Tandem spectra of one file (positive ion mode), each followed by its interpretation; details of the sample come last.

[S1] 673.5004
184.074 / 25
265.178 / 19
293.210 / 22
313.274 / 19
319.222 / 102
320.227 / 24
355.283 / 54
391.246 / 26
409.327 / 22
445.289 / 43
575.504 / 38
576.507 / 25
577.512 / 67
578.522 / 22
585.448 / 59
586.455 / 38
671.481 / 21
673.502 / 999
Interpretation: Ion formula probably C39H70NaO7+. Observed at 11.2 min.
Peak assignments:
293.210: C18H29O3+
313.274: C19H37O3+
319.222: C18H32NaO3+
355.283: C21H39O4+
409.327: C23H46NaO4+
575.504: C37H67O4+ (C2H3NaO3 lost)
673.502: C39H70NaO7+ precursor

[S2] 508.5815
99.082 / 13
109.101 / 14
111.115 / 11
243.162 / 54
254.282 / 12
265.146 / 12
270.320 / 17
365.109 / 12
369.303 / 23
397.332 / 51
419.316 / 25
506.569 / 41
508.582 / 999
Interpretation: Ion formula probably C35H74N+. This scan alone may not settle the call. Observed at 10.6 min.

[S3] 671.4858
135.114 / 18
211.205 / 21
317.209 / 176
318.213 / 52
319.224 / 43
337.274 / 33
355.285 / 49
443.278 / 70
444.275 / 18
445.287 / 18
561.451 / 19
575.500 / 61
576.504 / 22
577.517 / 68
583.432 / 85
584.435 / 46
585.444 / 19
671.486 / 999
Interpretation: Ion formula probably C39H68NaO7+. (p = 0.56). Observed at 11.0 min.
Peak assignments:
211.205: C14H27O+
319.224: C18H32NaO3+
337.274: C21H37O3+
355.285: C21H39O4+
443.278: C25H40NaO5+
561.451: C35H61O5+
585.444: C35H62NaO5+ (C4H6O2 lost)
671.486: C39H68NaO7+ precursor

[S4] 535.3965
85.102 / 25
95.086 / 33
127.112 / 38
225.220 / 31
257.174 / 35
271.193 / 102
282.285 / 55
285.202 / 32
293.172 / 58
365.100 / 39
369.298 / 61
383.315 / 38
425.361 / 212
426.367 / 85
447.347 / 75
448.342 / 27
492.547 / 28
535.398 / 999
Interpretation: Ion formula probably C30H56NaO6+. Observed at 11.1 min.
Peak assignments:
85.102: C6H13+
95.086: C7H11+
225.220: C15H29O+
257.174: C14H25O4+
285.202: C14H30NaO4+
293.172: C15H26NaO4+
383.315: C23H43O4+
425.361: C26H49O4+
447.347: C28H47O4+ (C2H9NaO2 lost)
535.398: C30H56NaO6+ precursor

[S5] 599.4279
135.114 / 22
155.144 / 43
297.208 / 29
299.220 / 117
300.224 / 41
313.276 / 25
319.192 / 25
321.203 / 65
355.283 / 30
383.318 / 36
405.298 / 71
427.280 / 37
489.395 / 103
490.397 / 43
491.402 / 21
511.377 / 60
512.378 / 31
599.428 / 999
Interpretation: Ion formula probably C35H60NaO6+. Observed at 11.0 min.
Peak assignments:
299.220: C17H31O4+
321.203: C17H30NaO4+
355.283: C21H39O4+
427.280: C25H40NaO4+
599.428: C35H60NaO6+ precursor

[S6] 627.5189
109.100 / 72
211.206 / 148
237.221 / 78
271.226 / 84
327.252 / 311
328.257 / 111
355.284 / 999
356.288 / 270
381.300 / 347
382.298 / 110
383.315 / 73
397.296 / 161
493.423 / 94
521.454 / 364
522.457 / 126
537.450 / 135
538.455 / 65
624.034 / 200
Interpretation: Ion formula probably C37H71O7+. Observed at 11.2 min.
Peak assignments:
109.100: C8H13+
237.221: C16H29O+
271.226: C16H31O3+
327.252: C19H35O4+
355.284: C21H39O4+
381.300: C23H41O4+
383.315: C23H43O4+
493.423: C31H57O4+
521.454: C33H61O4+
537.450: C33H61O5+ (C4H10O2 lost)

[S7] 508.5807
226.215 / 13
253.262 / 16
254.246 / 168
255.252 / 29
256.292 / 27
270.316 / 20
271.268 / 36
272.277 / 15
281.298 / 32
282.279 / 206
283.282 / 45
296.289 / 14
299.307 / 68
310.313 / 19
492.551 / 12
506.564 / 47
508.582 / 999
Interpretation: Ion formula probably C35H74N+. This scan alone may not settle the call. Observed at 11.2 min.

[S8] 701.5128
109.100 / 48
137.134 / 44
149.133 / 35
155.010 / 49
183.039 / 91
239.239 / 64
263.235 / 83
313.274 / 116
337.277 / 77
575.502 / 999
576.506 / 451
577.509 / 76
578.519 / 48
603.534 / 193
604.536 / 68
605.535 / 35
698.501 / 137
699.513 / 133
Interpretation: Tentatively CCCCCC=CCC=CCCCCCCCC(=O)OCC(COP(=O)(O)OCC)OC(=O)CCCCCCCCCCCCCCC or a related isomer (C39H73O8P, [M+H]+). This scan alone may not settle the call. (p = 0.52). Observed at 11.1 min.
Peak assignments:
155.010: C3H8O5P+
263.235: C18H31O+
313.274: C19H37O3+
575.502: C37H67O4+
603.534: C39H71O4+ (H3PO4 lost)
Structure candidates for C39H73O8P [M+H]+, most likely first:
30% 1-palmitoyl-2-linoleoyl-glycero-3-phosphoethanol, CCCCCC=CCC=CCCCCCCCC(=O)OC(COC(=O)CCCCCCCCCCCCCCC)COP(=O)(O)OCC
13% CCCCCC=CCC=CCCCCCCCC(=O)OCC(COP(=O)(O)OCC)OC(=O)CCCCCCCCCCCCCCC
57% something else

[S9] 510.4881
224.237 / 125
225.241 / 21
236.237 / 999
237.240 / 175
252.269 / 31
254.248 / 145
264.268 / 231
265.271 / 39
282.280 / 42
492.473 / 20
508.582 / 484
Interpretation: Probably Cer 32:1;O2, C32H63NO3, as [M+H]+. (p = 0.82). Observed at 10.8 min.
Peak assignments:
224.237: C15H30N+
236.237: C16H30N+
254.248: C16H32NO+
264.268: C18H34N+
282.280: C18H36NO+

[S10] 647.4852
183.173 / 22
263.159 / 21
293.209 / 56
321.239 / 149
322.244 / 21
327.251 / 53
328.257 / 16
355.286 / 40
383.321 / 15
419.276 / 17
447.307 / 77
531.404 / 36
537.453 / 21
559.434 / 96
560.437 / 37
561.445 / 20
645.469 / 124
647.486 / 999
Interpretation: Ion formula probably C37H68NaO7+. This scan alone may not settle the call. (p = 0.75). Observed at 11.1 min.
Peak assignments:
183.173: C12H23O+
321.239: C18H34NaO3+
419.276: C23H40NaO5+
447.307: C25H44NaO5+
561.445: C33H62NaO5+ (C4H6O2 lost)
647.486: C37H68NaO7+ precursor

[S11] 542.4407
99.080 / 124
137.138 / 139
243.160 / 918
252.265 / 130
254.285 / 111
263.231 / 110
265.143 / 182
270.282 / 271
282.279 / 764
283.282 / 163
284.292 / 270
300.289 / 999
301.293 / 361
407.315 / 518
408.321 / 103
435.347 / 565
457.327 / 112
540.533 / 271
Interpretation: Ion formula probably C31H60NO6+. (p = 0.56). Observed at 10.6 min.
Peak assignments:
99.080: C6H11O+
243.160: C13H23O4+
265.143: C15H21O4+
282.279: C18H36NO+
300.289: C18H38NO2+
408.321: C25H44O4+•

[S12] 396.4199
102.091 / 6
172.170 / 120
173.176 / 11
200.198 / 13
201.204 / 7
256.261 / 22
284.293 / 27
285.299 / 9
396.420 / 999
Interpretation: Tentatively N-octyloctadecanamide, CCCCCCCCCCCCCCCCCC(=O)NCCCCCCCC or a related isomer (C26H53NO, [M+H]+). (p = 0.52). Observed at 10.8 min.
Peak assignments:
102.091: C5H12NO+
172.170: C10H22NO+
284.293: C18H38NO+
396.420: C26H54NO+ precursor
Structure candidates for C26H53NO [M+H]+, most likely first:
13% N-octyloctadecanamide, CCCCCCCCCCCCCCCCCC(=O)NCCCCCCCC
12% N-hexadecyldecanamide, CCCCCCCCCCCCCCCCNC(=O)CCCCCCCCC
7% 16-methyl-N-octylheptadecanamide, CCCCCCCCNC(=O)CCCCCCCCCCCCCCC(C)C
4% N,N-dioctyldecanamide, CCCCCCCCCC(=O)N(CCCCCCCC)CCCCCCCC
64% something else

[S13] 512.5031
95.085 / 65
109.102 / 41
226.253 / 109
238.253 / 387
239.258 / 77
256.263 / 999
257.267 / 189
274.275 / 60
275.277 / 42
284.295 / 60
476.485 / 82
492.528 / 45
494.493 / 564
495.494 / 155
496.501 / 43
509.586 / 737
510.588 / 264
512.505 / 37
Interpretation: A weak lead: Cer 32:0;O2, C32H65NO3, [M+H]+. This scan alone may not settle the call. (p = 0.60). Observed at 11.0 min.
Peak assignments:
95.085: C7H11+
226.253: C15H32N+
238.253: C16H32N+
256.263: C16H34NO+
284.295: C18H38NO+
494.493: C32H64NO2+ (H2O lost)
512.505: C32H66NO3+ precursor

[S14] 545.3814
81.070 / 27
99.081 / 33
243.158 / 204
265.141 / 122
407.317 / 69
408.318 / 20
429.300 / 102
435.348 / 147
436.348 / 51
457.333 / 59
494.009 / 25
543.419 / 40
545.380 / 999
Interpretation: By mass alone: 99.081 C6H11O+, 81.070 C6H9+. No confident formula. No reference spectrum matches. Observed at 10.6 min.

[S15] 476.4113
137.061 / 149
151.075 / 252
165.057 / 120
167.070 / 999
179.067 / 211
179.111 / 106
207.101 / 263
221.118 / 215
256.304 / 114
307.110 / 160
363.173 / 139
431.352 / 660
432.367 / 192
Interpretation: Precursor loses C2H7N to 431.352. Candidate ion formulas, none certain: C30H54NO3+ 0.40. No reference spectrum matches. Observed at 10.7 min.

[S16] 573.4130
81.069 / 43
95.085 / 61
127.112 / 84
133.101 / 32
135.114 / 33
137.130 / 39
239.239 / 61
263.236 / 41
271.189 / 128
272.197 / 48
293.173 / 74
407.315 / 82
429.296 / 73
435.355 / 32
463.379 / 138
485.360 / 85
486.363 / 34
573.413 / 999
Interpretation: Ion formula probably C33H58NaO6+. Observed at 11.0 min.
Peak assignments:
81.069: C6H9+
95.085: C7H11+
127.112: C8H15O+
133.101: C10H13+
263.236: C18H31O+
271.189: C15H27O4+
407.315: C25H43O4+
429.296: C25H42NaO4+
463.379: C29H51O4+
573.413: C33H58NaO6+ precursor

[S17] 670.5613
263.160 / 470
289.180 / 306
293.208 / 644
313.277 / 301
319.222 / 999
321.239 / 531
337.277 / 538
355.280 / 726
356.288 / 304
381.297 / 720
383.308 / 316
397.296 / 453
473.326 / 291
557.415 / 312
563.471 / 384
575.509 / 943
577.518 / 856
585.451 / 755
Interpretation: Ion formula probably C39H76NO7+. This scan alone may not settle the call. Some main peaks are unassigned, so the spectrum may be mixed. Observed at 11.2 min.

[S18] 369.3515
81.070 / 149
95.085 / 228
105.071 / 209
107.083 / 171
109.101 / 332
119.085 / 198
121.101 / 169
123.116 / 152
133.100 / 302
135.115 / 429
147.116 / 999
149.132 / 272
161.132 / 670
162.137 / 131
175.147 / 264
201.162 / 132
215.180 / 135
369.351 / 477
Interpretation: [M+H-H2O]+ of C27H46O; best candidate, uncertain: Cholesterol, CC(C)CCCC(C)C1CCC2C3CC=C4CC(O)CCC4(C)C3CCC12C. Class: Steroids and steroid derivatives. (p = 0.59). Observed at 11.0 min.
Peak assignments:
81.070: C6H9+
95.085: C7H11+
109.101: C8H13+
119.085: C9H11+
121.101: C9H13+
123.116: C9H15+
133.100: C10H13+
147.116: C11H15+
149.132: C11H17+
161.132: C12H17+
175.147: C13H19+
201.162: C15H21+
215.180: C16H23+
369.351: C27H45+ precursor
Structure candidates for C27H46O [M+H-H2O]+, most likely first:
59% Cholesterol, CC(C)CCCC(C)C1CCC2C3CC=C4CC(O)CCC4(C)C3CCC12C
41% something else

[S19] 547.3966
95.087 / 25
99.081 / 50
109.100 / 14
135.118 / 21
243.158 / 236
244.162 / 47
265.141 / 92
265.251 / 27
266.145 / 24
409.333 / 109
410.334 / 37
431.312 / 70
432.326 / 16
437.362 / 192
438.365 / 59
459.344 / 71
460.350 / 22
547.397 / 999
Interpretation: Ion formula probably C31H56NaO6+. Observed at 10.9 min.
Peak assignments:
99.081: C6H11O+
109.100: C8H13+
243.158: C13H23O4+
265.141: C13H22NaO4+
265.251: C18H33O+
431.312: C25H44NaO4+
437.362: C27H49O4+

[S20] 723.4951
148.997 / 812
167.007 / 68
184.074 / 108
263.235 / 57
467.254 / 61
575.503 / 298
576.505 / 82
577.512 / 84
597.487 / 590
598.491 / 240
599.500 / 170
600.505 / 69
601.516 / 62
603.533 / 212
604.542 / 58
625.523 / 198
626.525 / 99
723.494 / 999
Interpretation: Tentatively CCCCCC=CCC=CCCCCCCCC(=O)OCC(COP(=O)(O)OCC)OC(=O)CCCCCCCCCCCCCCC or a related isomer (C39H73O8P, [M+Na]+). (p = 0.52). Observed at 10.7 min.
Peak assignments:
148.997: C2H7NaO4P+
167.007: C2H9NaO5P+
263.235: C18H31O+
467.254: C23H41NaO6P+
575.503: C37H67O4+
599.500: C37H68NaO4+
601.516: C37H70NaO4+
603.533: C37H72NaO4+
723.494: C39H73NaO8P+ precursor
Structure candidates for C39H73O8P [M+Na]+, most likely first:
30% 1-palmitoyl-2-linoleoyl-glycero-3-phosphoethanol, CCCCCC=CCC=CCCCCCCCC(=O)OC(COC(=O)CCCCCCCCCCCCCCC)COP(=O)(O)OCC
20% CCCCCC=CCC=CCCCCCCCC(=O)OCC(COP(=O)(O)OCC)OC(=O)CCCCCCCCCCCCCCC
4% CCCCCC=CCC=CCCCCCCCC(=O)OC(COC(=O)C(C)CCCCCCCCCCCCC)COP(=O)(O)OCC
46% something else

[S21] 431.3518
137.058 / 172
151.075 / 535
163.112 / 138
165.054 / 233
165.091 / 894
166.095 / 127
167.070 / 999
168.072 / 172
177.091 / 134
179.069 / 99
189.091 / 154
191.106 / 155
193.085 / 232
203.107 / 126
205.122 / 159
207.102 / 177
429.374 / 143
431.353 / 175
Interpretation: C28H47O3+; most likely C28H46O3 as [M+H]+. No structure assigned. (p = 0.70). Observed at 10.6 min.
Peak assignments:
151.075: C9H11O2+
163.112: C11H15O+
165.054: C9H9O3+
165.091: C10H13O2+
167.070: C9H11O3+
177.091: C11H13O2+
189.091: C12H13O2+
191.106: C12H15O2+
193.085: C11H13O3+
203.107: C13H15O2+
205.122: C13H17O2+
207.102: C12H15O3+
431.353: C28H47O3+ precursor
Structure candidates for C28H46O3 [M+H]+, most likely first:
11% CC1=C(C)C2=C(CCC(C)(CCCC(C)CCCC(C)CCCC(C)C)O2)C(=O)C1=O
6% CC(=CCC1=C(O)C(C)=C(C)C(=O)C1=O)CCCC(C)CCCC(C)CCCC(C)C
5% Cc1c(O)cc2c(c1C)OC(C)(CCCC(C)CCCC(C)CCCC(C)C)CC2=O
3% Cc1c(O)cc2c(c1C=O)OC(C)(CCCC(C)CCCC(C)CCCC(C)C)CC2
75% something else

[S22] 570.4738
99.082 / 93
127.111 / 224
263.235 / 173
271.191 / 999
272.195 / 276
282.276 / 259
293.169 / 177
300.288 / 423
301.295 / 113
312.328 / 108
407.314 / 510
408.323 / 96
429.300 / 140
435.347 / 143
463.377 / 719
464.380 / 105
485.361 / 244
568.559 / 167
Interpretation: Ion formula probably C33H64NO6+. Some main peaks are unassigned, so the spectrum may be mixed. Observed at 10.9 min.

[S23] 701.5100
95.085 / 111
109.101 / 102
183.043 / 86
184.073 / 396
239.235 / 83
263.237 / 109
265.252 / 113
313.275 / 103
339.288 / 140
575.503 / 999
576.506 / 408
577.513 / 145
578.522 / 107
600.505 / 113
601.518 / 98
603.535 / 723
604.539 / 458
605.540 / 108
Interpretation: By mass alone: 109.101 C8H13+, 95.085 C7H11+. No confident formula. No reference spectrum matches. Observed at 10.6 min.

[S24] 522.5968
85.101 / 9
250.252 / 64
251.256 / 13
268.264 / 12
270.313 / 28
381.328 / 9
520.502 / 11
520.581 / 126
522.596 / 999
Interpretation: Composition C36H76N+; not identified further. Observed at 11.1 min.

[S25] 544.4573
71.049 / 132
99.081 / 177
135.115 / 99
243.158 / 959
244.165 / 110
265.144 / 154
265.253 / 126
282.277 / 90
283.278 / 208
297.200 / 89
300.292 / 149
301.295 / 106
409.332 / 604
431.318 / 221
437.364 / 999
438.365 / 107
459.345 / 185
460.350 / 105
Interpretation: Ion formula probably C31H62NO6+. Some main peaks are unassigned, so the spectrum may be mixed. Observed at 10.9 min.

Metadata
Source given for the study: food metagenome
Instrument: maXis
Preparation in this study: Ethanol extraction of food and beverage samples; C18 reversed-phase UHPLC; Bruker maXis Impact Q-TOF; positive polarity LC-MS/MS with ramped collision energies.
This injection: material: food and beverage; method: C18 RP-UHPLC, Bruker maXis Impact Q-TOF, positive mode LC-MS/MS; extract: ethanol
Project: Global Foodomics dataset 3500
Keywords: food
Accession: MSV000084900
